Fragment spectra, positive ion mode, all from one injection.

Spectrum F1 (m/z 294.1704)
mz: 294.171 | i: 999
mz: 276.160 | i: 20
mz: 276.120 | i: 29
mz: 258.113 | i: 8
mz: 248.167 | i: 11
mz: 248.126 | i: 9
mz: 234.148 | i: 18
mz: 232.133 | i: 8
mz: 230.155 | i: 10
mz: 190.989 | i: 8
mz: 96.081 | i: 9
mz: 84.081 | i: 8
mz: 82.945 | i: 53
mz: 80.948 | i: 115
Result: Ion formula probably C16H24NO4+. This scan alone may not settle the call. Observed at 0.7 min.

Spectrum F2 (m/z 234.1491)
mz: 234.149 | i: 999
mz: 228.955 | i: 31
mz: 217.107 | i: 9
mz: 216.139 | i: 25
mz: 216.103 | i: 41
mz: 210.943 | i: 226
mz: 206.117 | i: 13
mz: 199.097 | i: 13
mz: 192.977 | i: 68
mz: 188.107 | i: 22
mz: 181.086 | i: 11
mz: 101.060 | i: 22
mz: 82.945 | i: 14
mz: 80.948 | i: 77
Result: Ion formula probably C14H20NO2+. This scan alone may not settle the call. Observed at 0.7 min.

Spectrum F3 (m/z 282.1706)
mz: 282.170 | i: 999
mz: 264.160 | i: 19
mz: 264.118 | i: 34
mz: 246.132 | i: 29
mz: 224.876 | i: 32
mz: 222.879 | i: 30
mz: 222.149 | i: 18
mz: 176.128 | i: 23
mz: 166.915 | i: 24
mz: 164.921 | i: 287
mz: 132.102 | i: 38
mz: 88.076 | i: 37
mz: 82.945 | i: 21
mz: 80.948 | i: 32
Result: The ion is C15H24NO4+. This scan alone may not settle the call. Observed at 0.7 min.

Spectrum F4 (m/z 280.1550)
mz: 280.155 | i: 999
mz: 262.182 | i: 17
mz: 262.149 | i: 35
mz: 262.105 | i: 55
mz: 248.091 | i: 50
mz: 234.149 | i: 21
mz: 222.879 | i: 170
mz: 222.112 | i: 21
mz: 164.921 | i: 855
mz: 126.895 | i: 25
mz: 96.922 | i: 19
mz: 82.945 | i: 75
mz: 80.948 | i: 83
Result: Ion formula probably C15H22NO4+. This scan alone may not settle the call. Observed at 0.7 min.

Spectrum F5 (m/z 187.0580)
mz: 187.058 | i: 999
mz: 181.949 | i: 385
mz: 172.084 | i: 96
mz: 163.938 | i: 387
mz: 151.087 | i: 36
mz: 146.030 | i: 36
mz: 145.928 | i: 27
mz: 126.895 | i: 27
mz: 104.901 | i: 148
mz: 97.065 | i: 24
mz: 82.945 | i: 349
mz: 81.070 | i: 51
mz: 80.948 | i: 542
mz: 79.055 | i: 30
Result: Ion formula probably C6H12NaO5+. This scan alone may not settle the call. Some main peaks are unassigned, so the spectrum may be mixed. Observed at 0.8 min.

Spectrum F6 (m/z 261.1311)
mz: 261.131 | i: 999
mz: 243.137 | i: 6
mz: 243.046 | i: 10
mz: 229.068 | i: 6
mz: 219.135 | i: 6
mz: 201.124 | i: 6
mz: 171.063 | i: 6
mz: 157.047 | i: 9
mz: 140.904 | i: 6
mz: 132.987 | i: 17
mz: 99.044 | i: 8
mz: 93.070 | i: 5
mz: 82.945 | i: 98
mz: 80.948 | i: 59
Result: The ion is C10H22NaO6+. Another ion of the same compound would help confirm this. Observed at 0.8 min.

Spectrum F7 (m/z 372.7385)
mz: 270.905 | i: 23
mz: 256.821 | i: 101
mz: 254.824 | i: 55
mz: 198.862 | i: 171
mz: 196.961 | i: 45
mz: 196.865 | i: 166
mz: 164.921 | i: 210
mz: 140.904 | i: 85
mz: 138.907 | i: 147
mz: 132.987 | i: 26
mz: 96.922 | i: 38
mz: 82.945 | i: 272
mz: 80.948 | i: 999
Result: Likely inorganic or metal-containing ion. (p = 0.80). Observed at 0.8 min.

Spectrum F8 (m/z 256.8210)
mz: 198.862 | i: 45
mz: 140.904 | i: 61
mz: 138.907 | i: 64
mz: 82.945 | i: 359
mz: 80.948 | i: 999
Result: Likely inorganic or metal-containing ion. (p = 0.80). Observed at 0.8 min.

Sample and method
Source given for the study: environmental samples
MS platform: Q Exactive
Study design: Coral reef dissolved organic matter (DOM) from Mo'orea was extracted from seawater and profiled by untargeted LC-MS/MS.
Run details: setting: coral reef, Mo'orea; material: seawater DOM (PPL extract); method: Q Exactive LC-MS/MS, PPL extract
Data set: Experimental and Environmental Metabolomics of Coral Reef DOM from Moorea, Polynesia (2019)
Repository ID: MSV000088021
